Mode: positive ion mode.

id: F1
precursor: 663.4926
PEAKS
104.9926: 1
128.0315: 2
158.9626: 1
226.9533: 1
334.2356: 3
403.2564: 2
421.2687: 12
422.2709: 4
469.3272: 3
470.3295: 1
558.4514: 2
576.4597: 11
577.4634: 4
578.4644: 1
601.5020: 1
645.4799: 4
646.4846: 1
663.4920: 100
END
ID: [M+Na]+ of C36H68N2O7; a weak lead is Topostin D (D640), CCCCCCCCCCCCCC(CC(=O)NCC(=O)NC(CO)C(=O)O)OC(=O)CCCCCCCCCCCC(C)C or something close to it. Class: Carboxylic acids and derivatives. Retention 10.1 min.
Peak assignments: 663.4920: precursor; 576.4597: C33H63NNaO5+ (loss of C3H5NO2); 421.2687: C21H38N2NaO5+; 403.2564: C21H36N2NaO4+; 334.2356: C18H33NNaO3+; 128.0315: C3H7NNaO3+
Ranked candidates for C36H68N2O7 [M+Na]+: 30% CC(C)CCCCCCCCCCCC(=O)OC(CCCCCCCCCCC(C)C)CC(=O)NCC(=O)NC(CO)C(=O)O; 11% Topostin D (D640), CCCCCCCCCCCCCC(CC(=O)NCC(=O)NC(CO)C(=O)O)OC(=O)CCCCCCCCCCCC(C)C; 4% NAGlySer 15:0/16:0, CCCCCCCCCCCCCCC(=O)OC(CCCCCCCC)CCCCCCC(=O)NCC(=O)NC(CO)C(=O)O; 3% CC(C)CCCCCCCCCCCC(CC(=O)NCC(=O)NC(CO)C(=O)O)OC(=O)CCCCCCCCCCC(C)C (in silico); 52% not listed

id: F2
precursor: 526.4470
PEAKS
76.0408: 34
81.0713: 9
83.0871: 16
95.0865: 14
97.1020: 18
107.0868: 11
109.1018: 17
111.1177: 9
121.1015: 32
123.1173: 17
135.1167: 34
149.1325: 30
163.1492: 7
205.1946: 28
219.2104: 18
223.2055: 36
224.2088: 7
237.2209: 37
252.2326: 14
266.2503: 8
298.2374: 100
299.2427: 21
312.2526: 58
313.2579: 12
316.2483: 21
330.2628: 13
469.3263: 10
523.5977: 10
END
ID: Likely formula C31H59NO5 ([M+H]+, ion C31H60NO5+). Class: Carboxylic acids and derivatives. Retention 10.1 min.
Peak assignments: 316.2483: C17H34NO4+; 252.2326: C16H30NO+; 237.2209: C16H29O+; 223.2055: C15H27O+; 219.2104: C16H27+; 205.1946: C15H25+; 163.1492: C12H19+; 149.1325: C11H17+; 135.1167: C10H15+; 123.1173: C9H15+; 121.1015: C9H13+; 111.1177: C8H15+; 109.1018: C8H13+; 97.1020: C7H13+; 95.0865: C7H11+

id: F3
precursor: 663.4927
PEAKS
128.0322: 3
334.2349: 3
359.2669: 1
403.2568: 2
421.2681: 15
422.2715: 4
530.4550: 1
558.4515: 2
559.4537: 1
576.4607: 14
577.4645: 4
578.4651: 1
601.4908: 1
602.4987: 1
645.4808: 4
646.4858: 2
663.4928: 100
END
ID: [M+Na]+ of C36H68N2O7; a weak lead is Topostin D (D640), CCCCCCCCCCCCCC(CC(=O)NCC(=O)NC(CO)C(=O)O)OC(=O)CCCCCCCCCCCC(C)C or something close to it. Class: Carboxylic acids and derivatives. Retention 10.1 min.
Peak assignments: 663.4928: precursor; 645.4808: C36H66N2NaO6+ (loss of H2O); 576.4607: C33H63NNaO5+ (loss of C3H5NO2); 530.4550: C32H61NNaO3+; 421.2681: C21H38N2NaO5+; 403.2568: C21H36N2NaO4+; 128.0322: C3H7NNaO3+
Ranked candidates for C36H68N2O7 [M+Na]+: 30% CC(C)CCCCCCCCCCCC(=O)OC(CCCCCCCCCCC(C)C)CC(=O)NCC(=O)NC(CO)C(=O)O; 11% Topostin D (D640), CCCCCCCCCCCCCC(CC(=O)NCC(=O)NC(CO)C(=O)O)OC(=O)CCCCCCCCCCCC(C)C; 4% NAGlySer 15:0/16:0, CCCCCCCCCCCCCCC(=O)OC(CCCCCCCC)CCCCCCC(=O)NCC(=O)NC(CO)C(=O)O; 3% CC(C)CCCCCCCCCCCC(CC(=O)NCC(=O)NC(CO)C(=O)O)OC(=O)CCCCCCCCCCC(C)C (in silico); 52% not listed

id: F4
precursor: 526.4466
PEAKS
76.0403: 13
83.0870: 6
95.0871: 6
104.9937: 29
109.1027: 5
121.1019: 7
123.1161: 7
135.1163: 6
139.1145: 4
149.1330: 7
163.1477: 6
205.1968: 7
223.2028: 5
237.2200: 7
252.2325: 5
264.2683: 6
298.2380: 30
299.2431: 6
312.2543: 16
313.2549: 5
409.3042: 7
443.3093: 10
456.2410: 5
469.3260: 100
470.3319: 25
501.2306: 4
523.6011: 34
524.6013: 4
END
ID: Ion formula C31H60NO5+; adduct and structure open. This scan alone may not settle the call. Much of the strong signal is not assigned to this ion. Retention 10.0 min.

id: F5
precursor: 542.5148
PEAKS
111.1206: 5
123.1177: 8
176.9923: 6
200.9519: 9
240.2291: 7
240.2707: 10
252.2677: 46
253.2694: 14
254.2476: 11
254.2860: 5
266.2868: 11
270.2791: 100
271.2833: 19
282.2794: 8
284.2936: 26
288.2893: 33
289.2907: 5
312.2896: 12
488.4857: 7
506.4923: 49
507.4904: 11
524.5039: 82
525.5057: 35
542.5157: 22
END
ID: Likely formula C33H67NO4 ([M+H]+, ion C33H68NO4+). Retention 10.1 min.

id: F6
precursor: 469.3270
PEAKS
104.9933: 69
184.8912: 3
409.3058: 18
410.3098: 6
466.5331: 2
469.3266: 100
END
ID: Precursor loses C2H4O2 to 409.3058. Ranked ion formulas (unconfirmed): C25H45N2O6+, score 0.27. Retention 10.0 min.

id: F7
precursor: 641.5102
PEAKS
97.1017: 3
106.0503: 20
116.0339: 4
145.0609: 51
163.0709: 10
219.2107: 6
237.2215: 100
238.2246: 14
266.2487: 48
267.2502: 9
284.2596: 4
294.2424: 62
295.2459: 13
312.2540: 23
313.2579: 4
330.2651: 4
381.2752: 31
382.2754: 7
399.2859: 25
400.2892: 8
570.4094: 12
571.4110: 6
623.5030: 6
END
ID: Likely formula C36H68N2O7 ([M+H]+, ion C36H69N2O7+). Class: Carboxylic acids and derivatives. Retention 10.2 min.
Peak assignments: 623.5030: C36H67N2O6+ (loss of H2O); 399.2859: C21H39N2O5+; 381.2752: C21H37N2O4+; 330.2651: C18H36NO4+; 312.2540: C18H34NO3+; 284.2596: C17H34NO2+; 266.2487: C17H32NO+; 237.2215: C16H29O+; 219.2107: C16H27+; 163.0709: C5H11N2O4+; 145.0609: C5H9N2O3+; 106.0503: C3H8NO3+
Ranked candidates for C36H68N2O7 [M+H]+: 21% Topostin D (D640), CCCCCCCCCCCCCC(CC(=O)NCC(=O)NC(CO)C(=O)O)OC(=O)CCCCCCCCCCCC(C)C; 20% CC(C)CCCCCCCCCCCC(=O)OC(CCCCCCCCCCC(C)C)CC(=O)NCC(=O)NC(CO)C(=O)O; 13% NAGlySer 15:0/16:0, CCCCCCCCCCCCCCC(=O)OC(CCCCCCCC)CCCCCCC(=O)NCC(=O)NC(CO)C(=O)O; 46% not listed

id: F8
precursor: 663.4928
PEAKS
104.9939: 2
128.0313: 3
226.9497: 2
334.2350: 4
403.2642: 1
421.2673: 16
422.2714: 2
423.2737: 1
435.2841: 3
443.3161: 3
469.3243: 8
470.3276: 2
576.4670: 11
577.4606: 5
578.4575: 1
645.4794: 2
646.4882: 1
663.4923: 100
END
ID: [M+Na]+ of C36H68N2O7; a weak lead is Topostin D (D640), CCCCCCCCCCCCCC(CC(=O)NCC(=O)NC(CO)C(=O)O)OC(=O)CCCCCCCCCCCC(C)C or something close to it. Class: Carboxylic acids and derivatives. Retention 10.1 min.
Peak assignments: 663.4923: precursor; 577.4606: C34H61N2O5+ (loss of C2H7NaO2); 435.2841: C22H40N2NaO5+; 421.2673: C21H38N2NaO5+; 334.2350: C18H33NNaO3+; 128.0313: C3H7NNaO3+
Ranked candidates for C36H68N2O7 [M+Na]+: 30% CC(C)CCCCCCCCCCCC(=O)OC(CCCCCCCCCCC(C)C)CC(=O)NCC(=O)NC(CO)C(=O)O; 11% Topostin D (D640), CCCCCCCCCCCCCC(CC(=O)NCC(=O)NC(CO)C(=O)O)OC(=O)CCCCCCCCCCCC(C)C; 4% NAGlySer 15:0/16:0, CCCCCCCCCCCCCCC(=O)OC(CCCCCCCC)CCCCCCC(=O)NCC(=O)NC(CO)C(=O)O; 3% CC(C)CCCCCCCCCCCC(CC(=O)NCC(=O)NC(CO)C(=O)O)OC(=O)CCCCCCCCCCC(C)C (in silico); 52% not listed

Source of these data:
Species: Kyphosus hawaiiensis
Instrument: maXis
Preparation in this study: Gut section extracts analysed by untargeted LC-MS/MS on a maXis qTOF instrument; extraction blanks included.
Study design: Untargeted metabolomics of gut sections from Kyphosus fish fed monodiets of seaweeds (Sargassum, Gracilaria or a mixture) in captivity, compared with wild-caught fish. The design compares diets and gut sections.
Material: hindgut
Setting: farmed
Treatment: Sargassum diet
Data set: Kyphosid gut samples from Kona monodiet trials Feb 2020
